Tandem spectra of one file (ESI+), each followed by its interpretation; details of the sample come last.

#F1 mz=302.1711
56.9653 6.5% / 83.9557 6.6% / 86.0605 24.2% [C4H8NO+] / 86.0969 10.3% [C5H12N+] / 142.0426 6.6% / 142.8565 7.2% / 145.0500 27.5% [C6H9O4+] / 162.0765 27.4% [C6H12NO4+] / 189.0869 94.6% [C7H13N2O4+] / 202.1075 100.0% [C9H16NO4+] / 222.0440 23.3% / 236.1124 7.4% / 240.0535 20.6% / 245.2833 9.2% / 264.8046 7.1%
Assignment: Ion C13H24N3O5+, likely [M+H]+ of C13H23N3O5; structure open. A better scan would help confirm this. Estimated probability 0.93. RT = 0.5 min

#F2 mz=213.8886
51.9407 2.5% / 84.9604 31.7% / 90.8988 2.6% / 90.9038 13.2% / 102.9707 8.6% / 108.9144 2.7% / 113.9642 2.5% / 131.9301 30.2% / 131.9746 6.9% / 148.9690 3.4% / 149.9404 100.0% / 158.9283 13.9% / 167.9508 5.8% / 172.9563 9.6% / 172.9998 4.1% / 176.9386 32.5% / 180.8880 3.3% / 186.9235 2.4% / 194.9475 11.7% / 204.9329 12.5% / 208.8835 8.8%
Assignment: Reads as inorganic or metal-containing ion. Estimated probability 0.80. RT = 12.0 min

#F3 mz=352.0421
56.0478 2.1% / 115.0328 100.0% [C4H7N2S+ (*Nc1ncc(C)s1)] / 141.0118 40.8% [C5H5N2OS+ (*C(=O)Nc1ncc(C)s1)] / 194.1156 5.0% / 327.0775 2.6% / 352.0423 6.2% [C14H14N3O4S2+ precursor]
Assignment: [M+H]+ of C14H13N3O4S2, probably Meloxicam, Cc1cnc(NC(=O)C2=C(O)c3ccccc3S(=O)(=O)N2C)s1. Estimated probability 0.83. RT = 4.9 min.
Chance of each structure for C14H13N3O4S2 [M+H]+: Meloxicam, Cc1cnc(NC(=O)C2=C(O)c3ccccc3S(=O)(=O)N2C)s1: 0.83; something else: 0.17

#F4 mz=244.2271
57.0706 5.6% [C4H9+] / 58.0659 11.9% [C3H8N+] / 71.0862 2.5% [C5H11+] / 100.0762 3.5% [C5H10NO+] / 104.0711 25.9% [C4H10NO2+] / 108.0484 2.8% / 145.1598 2.4% [C9H21O+] / 148.9415 2.3% / 226.2170 18.7% [C14H28NO+] / 244.2270 100.0% [C14H30NO2+ precursor]
Assignment: Tentative composition C14H30NO2+. A better scan would help confirm this. Estimated probability 0.75. RT = 4.4 min

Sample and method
Species: Rattus norvegicus
MS platform: Q Exactive
Strain: Sprague Dawley
Sleep: ad libitum
Material: blood plasma
Treatment: prebiotic diet (GOS and polydextrose)
Extract: methanol-water methanol-water (4:1)
Time: time point 4
Method: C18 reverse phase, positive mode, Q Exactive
Latitude and longitude as deposited: 42.06 N, 87.67 W
Project: ONR Primary - Stool and Plasma
